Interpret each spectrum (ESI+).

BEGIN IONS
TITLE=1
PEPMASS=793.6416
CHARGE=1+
55.0165 1
57.0691 1
60.0806 6 C3H10N+
61.0838 1
71.0730 2
86.0958 31 C5H12N+
87.0997 2
91.0525 1
97.1014 1
98.9830 3
104.1077 3
124.9997 11 C2H6O4P+
166.0604 2
184.0734 100 C5H15NO4P+
185.0744 7
693.5385 1
END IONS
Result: Likely formula C43H86NO8P ([M+NH4]+, ion C43H90N2O8P+). Likely class: Glycerophospholipids. (p = 0.89). Retention time: 8.7 min.

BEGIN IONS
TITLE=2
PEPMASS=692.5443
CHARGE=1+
55.0172 8 C3H3O+
147.1139 6
230.1073 8
243.2106 5 C18H27+
245.0758 4
260.2384 6 C18H30N+
280.2473 3
311.1417 3
334.1800 3
436.1468 3
589.4804 100
590.4797 55 C36H64NO5+
591.4347 3
591.4846 10
633.4679 13 C36H66NaO7+ loss of C3H9N
634.4756 9
677.4586 3
692.5451 45 C39H75NNaO7+ (precursor)
END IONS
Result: Best ion formula, uncertain: C39H75NNaO7+. Another ion of the same compound would help confirm this. (p = 0.74). Retention time: 8.7 min.

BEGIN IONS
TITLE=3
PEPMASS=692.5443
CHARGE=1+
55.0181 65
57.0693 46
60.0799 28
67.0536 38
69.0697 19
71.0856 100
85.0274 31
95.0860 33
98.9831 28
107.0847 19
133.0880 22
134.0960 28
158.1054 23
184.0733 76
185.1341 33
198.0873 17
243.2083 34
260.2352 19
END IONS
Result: By mass alone: 134.0960 C9H12N+, 107.0847 C8H11+, 95.0860 C7H11+, 71.0856 C5H11+, 69.0697 C5H9+, 67.0536 C5H7+, 60.0799 C3H10N+, 57.0693 C4H9+, 55.0181 C3H3O+. No formula scored well. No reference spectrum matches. Retention time: 8.7 min.

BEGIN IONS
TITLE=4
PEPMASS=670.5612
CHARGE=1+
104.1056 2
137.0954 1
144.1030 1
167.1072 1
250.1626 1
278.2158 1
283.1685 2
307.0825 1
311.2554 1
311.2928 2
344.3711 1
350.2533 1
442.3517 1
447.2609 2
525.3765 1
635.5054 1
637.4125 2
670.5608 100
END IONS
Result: Best ion formula, uncertain: C39H76NO7+. Retention time: 8.8 min.

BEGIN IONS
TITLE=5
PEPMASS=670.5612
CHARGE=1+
55.0173 5 C3H3O+
57.0695 20 C4H9+
71.0861 6 C5H11+
85.1004 4 C6H13+
89.0601 6
100.1147 13
101.1139 11
119.0854 4 C9H11+
144.1026 10 C7H14NO2+
149.1313 8
163.1084 3
170.0296 5 C3H8NO7+
311.2888 10
429.3391 8
460.3620 11 C25H50NO6+
461.3625 4
464.3687 10
670.5595 100 C39H76NO7+ (precursor)
END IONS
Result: Best ion formula, uncertain: C39H76NO7+. (p = 0.54). Retention time: 8.8 min.

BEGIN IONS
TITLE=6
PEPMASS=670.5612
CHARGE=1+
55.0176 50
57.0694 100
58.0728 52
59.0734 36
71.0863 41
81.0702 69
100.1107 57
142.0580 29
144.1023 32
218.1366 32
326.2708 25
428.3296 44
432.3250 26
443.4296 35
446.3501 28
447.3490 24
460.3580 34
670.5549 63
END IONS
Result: By mass alone: 144.1023 C7H14NO2+, 81.0702 C6H9+, 71.0863 C5H11+, 57.0694 C4H9+, 55.0176 C3H3O+. No formula scored well. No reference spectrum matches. Retention time: 8.8 min.

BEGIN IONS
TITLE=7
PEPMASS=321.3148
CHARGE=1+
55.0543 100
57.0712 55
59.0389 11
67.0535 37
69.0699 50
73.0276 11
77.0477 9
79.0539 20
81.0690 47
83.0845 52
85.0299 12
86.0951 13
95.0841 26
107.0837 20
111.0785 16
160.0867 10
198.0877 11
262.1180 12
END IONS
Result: By mass alone: 81.0690 C6H9+, 79.0539 C6H7+, 73.0276 C3H5O2+, 69.0699 C5H9+, 67.0535 C5H7+, 55.0543 C4H7+. No formula scored well. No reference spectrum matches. Retention time: 8.8 min.

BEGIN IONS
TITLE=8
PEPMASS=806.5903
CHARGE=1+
55.0186 100 C3H3O+
67.0536 15 C5H7+
71.0840 13
79.0545 21 C6H7+
81.0695 20 C6H9+
82.0732 13
86.0961 50 C5H12N+
89.0592 10
91.0538 11 C7H7+
95.0843 34
97.0650 29 C6H9O+
103.0547 13 C8H7+
105.0684 19
109.1002 10 C8H13+
146.9805 14 C3HNO6+•
184.0733 38 C5H15NO4P+
188.1447 11
703.5268 13 C39H76O8P+
END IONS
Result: A weak lead: PC 35:1;O2, C43H84NO10P, [M+H]+. This scan alone may not settle the call. (p = 0.66). Retention time: 8.9 min.

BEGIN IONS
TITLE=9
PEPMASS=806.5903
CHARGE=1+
55.0181 100 C3H3O+
67.0549 12 C5H7+
69.0689 30 C5H9+
71.0850 9 C5H11+
79.0537 15 C6H7+
86.0947 23
97.0660 16
100.1119 13 C6H14N+
119.0849 16 C9H11+
124.9992 21 C2H6O4P+
131.0870 19
146.9806 11 C3HNO6+•
184.0731 40 C5H15NO4P+
186.0770 10
375.2866 10
447.2920 10
703.5265 10 C39H76O8P+
704.5251 19 C38H75NO8P+
END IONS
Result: A weak lead: PC 35:1;O2, C43H84NO10P, [M+H]+. This scan alone may not settle the call. (p = 0.65). Retention time: 9.0 min.

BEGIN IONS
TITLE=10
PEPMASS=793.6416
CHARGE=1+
184.0729 100 C5H15NO4P+
185.0753 6
238.1312 2
748.4333 2
793.6403 39 C43H90N2O8P+ (precursor)
END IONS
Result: Best ion formula, uncertain: C43H90N2O8P+. (p = 0.72). Retention time: 9.0 min.

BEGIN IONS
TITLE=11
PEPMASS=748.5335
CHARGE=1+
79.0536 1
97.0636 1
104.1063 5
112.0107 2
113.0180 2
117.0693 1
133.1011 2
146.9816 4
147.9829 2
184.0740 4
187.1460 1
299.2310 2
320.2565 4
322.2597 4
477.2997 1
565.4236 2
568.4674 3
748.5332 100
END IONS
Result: Neutral losses: C6H12O6 to 568.4674. By mass alone: 133.1011 C10H13+, 117.0693 C9H9+, 104.1063 C5H14NO+, 79.0536 C6H7+. Often a marker: 104.1063 (choline); isomers are possible. No formula scored well. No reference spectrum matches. Retention time: 9.0 min.

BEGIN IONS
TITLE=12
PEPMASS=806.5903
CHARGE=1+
55.0182 69 C3H3O+
55.0549 13 C4H7+
79.0539 68 C6H7+
81.0686 76
83.0864 24 C6H11+
86.0956 100 C5H12N+
91.0527 30
95.0850 43 C7H11+
97.0634 69
105.0679 34
107.0852 20 C8H11+
117.0686 20
140.0656 25
146.9824 70
184.0719 94 C9H12O4+•
491.2720 23
704.5328 29
749.5357 14
END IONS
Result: A weak lead: PC 35:1;O2, C43H84NO10P, [M+H]+. This scan alone may not settle the call. (p = 0.69). Retention time: 9.0 min.

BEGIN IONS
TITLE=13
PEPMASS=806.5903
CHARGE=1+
55.0183 61 C3H3O+
67.0548 11 C5H7+
69.0333 7 C4H5O+
73.0275 12 C3H5O2+
79.0528 20
81.0683 7
86.0960 60 C5H12N+
91.0545 39 C7H7+
97.0638 19 C6H9O+
104.1089 9
105.0721 12
107.0833 7
124.9979 29
146.9789 11 C3HNO6+•
148.1163 8
161.1307 13
184.0727 100 C5H15NO4P+
704.5291 14
END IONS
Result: Probably PC 35:1;O2, C43H84NO10P, as [M+H]+. (p = 0.74). Retention time: 9.1 min.

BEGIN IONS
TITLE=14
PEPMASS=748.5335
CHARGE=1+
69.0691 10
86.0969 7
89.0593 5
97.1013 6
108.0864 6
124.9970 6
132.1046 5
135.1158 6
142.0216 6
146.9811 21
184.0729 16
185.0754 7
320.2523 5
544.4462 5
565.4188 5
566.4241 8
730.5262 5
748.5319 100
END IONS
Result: By mass alone: 135.1158 C10H15+, 97.1013 C7H13+, 89.0593 C4H9O2+, 86.0969 C5H12N+, 69.0691 C5H9+. Often a marker: 89.0593 (polyethylene glycol unit); isomers are possible. No formula scored well. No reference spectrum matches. Retention time: 9.1 min.

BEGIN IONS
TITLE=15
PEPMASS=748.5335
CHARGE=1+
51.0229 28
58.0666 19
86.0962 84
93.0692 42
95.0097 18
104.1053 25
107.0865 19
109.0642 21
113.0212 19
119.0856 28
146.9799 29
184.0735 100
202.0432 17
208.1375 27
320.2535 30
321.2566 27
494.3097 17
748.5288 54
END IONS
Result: By mass alone: 119.0856 C9H11+, 93.0692 C7H9+, 86.0962 C5H12N+, 51.0229 C4H3+. No formula scored well. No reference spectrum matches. Retention time: 9.1 min.

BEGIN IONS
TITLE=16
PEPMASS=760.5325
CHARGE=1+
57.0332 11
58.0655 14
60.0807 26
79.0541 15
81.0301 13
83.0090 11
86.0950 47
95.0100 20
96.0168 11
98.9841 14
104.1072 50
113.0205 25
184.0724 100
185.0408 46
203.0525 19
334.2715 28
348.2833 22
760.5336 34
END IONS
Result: By mass alone: 104.1072 C5H14NO+, 79.0541 C6H7+, 60.0807 C3H10N+, 58.0655 C3H8N+, 57.0332 C3H5O+. Often a marker: 104.1072 (choline); isomers are possible. No formula scored well. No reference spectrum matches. Retention time: 9.1 min.

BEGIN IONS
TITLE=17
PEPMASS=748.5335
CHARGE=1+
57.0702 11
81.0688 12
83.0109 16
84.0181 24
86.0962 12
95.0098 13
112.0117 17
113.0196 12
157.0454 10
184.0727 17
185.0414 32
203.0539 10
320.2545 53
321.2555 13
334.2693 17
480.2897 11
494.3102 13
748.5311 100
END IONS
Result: By mass alone: 86.0962 C5H12N+, 57.0702 C4H9+. No formula scored well. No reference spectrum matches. Retention time: 9.1 min.

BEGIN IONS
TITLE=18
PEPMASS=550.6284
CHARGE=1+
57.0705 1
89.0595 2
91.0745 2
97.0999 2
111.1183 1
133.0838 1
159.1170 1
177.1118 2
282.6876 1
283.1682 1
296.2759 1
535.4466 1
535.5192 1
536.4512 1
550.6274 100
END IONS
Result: Best ion formula, uncertain: C38H80N+. Retention time: 9.1 min.

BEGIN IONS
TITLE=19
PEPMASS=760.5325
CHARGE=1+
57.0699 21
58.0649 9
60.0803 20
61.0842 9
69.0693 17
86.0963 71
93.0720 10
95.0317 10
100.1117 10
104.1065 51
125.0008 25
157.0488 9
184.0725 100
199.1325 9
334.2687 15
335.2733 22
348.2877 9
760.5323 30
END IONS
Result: By mass alone: 104.1065 C5H14NO+, 100.1117 C6H14N+, 86.0963 C5H12N+, 69.0693 C5H9+, 60.0803 C3H10N+, 58.0649 C3H8N+, 57.0699 C4H9+. Often a marker: 104.1065 (choline); isomers are possible. No formula scored well. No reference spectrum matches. Retention time: 9.1 min.

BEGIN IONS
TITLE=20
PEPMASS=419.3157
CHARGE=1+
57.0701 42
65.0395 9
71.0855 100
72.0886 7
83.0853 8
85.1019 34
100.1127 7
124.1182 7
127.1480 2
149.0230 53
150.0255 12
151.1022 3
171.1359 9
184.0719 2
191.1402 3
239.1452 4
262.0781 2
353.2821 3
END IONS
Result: Candidate ion formulas, none certain: C26H43O4+ 0.81. Assuming C26H43O4+: peaks explained: 149.0230 C8H5O3+, 85.1019 C6H13+, 83.0853 C6H11+, 71.0855 C5H11+, 65.0395 C5H5+, 57.0701 C4H9+. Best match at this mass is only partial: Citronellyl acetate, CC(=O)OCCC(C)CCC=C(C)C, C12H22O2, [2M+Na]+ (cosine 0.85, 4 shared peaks). Retention time: 9.2 min.

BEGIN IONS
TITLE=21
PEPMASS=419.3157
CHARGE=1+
57.0705 40 C4H9+
71.0853 35 C5H11+
86.9264 2
91.0521 8
93.0686 11
123.1155 11
149.0230 100 C8H5O3+
149.0845 2
150.0273 1
166.1590 2
227.1277 7 C12H19O4+
261.0770 4
262.0786 12
266.0887 2
274.1300 7
END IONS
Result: Tentatively Diisononyl phthalate, CC(C)CCCCCCOC(=O)c1ccccc1C(=O)OCCCCCCC(C)C or a related isomer (C26H42O4, [M+H]+). Likely class: Benzene and substituted derivatives. (p = 0.56). Retention time: 9.2 min.
Structure candidates for C26H42O4 [M+H]+, most likely first: Diisononyl phthalate, CC(C)CCCCCCOC(=O)c1ccccc1C(=O)OCCCCCCC(C)C 56%; Bis(3,5,5-trimethylhexyl) phthalate, CC(CCOC(=O)c1ccccc1C(=O)OCCC(C)CC(C)(C)C)CC(C)(C)C 7%; CC(C)CCCCCCCOC(=O)c1ccccc1C(=O)OCCCCCC(C)C 5%; bis(2,6-dimethylheptyl) benzene-1,2-dicarboxylate, CC(C)CCCC(C)COC(=O)c1ccccc1C(=O)OCC(C)CCCC(C)C 3%; none of these 29%

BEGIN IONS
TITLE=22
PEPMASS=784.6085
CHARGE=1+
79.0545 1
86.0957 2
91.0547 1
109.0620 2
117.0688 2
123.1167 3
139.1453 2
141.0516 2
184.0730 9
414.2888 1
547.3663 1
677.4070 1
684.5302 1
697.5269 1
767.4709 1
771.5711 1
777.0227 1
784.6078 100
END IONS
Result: By mass alone: 123.1167 C9H15+, 91.0547 C7H7+, 86.0957 C5H12N+, 79.0545 C6H7+. No formula scored well. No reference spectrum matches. Retention time: 9.2 min.

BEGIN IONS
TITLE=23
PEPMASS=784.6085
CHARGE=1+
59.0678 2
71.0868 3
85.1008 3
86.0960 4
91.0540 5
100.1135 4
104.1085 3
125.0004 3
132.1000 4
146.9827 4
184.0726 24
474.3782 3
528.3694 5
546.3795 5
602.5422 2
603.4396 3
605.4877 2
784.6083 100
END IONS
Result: By mass alone: 91.0540 C7H7+, 86.0960 C5H12N+, 85.1008 C6H13+. Often a marker: 91.0540 (benzyl or tropylium); isomers are possible. No formula scored well. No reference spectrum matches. Retention time: 9.2 min.

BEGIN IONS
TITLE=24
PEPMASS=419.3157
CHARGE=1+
57.0702 79 C4H9+
58.0729 21
71.0862 100 C5H11+
72.0893 5
77.0047 11
85.1019 22 C6H13+
149.0222 57 C8H5O3+
150.0263 18
151.0277 7
156.0802 5
163.1048 16
185.0649 15
197.1302 8
262.0800 15
309.1932 4
341.1187 4
353.1555 5
386.2091 5
END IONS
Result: Likely formula C26H42O4 ([M+H]+, ion C26H43O4+). Likely class: Benzene and substituted derivatives. This scan alone may not settle the call. (p = 0.93). Retention time: 9.2 min.

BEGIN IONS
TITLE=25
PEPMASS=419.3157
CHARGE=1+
57.0696 100 C4H9+
65.0389 50 C5H5+
71.0868 14
72.0894 8
85.1001 6
93.0331 42 C6H5O+
121.0269 4
121.0388 13
149.0218 85
152.0647 9
165.0656 7
171.0266 7
184.0345 5
186.0529 3
234.0094 12
312.1576 3
321.2448 6
END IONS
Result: Likely formula C26H42O4 ([M+H]+, ion C26H43O4+). This scan alone may not settle the call. (p = 0.82). Retention time: 9.2 min.
Structure candidates for C26H42O4 [M+H]+, most likely first: Diisononyl phthalate, CC(C)CCCCCCOC(=O)c1ccccc1C(=O)OCCCCCCC(C)C 10%; Octyl decyl phthalate, CCCCCCCCCCOC(=O)c1ccccc1C(=O)OCCCCCCCC 7%; Dinonyl phthalate, CCCCCCCCCOC(=O)c1ccccc1C(=O)OCCCCCCCCC 5%; 2-(16-methylheptadecoxycarbonyl)benzoic acid, CC(C)CCCCCCCCCCCCCCCOC(=O)c1ccccc1C(=O)O 4%; none of these 74%

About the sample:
Sample origin: Tunicata
Instrument: 6545 Q-TOF LC/MS
Preparation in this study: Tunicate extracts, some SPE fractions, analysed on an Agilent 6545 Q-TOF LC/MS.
Material: tunicate
Method: Agilent 6545 Q-TOF LC/MS
Dataset: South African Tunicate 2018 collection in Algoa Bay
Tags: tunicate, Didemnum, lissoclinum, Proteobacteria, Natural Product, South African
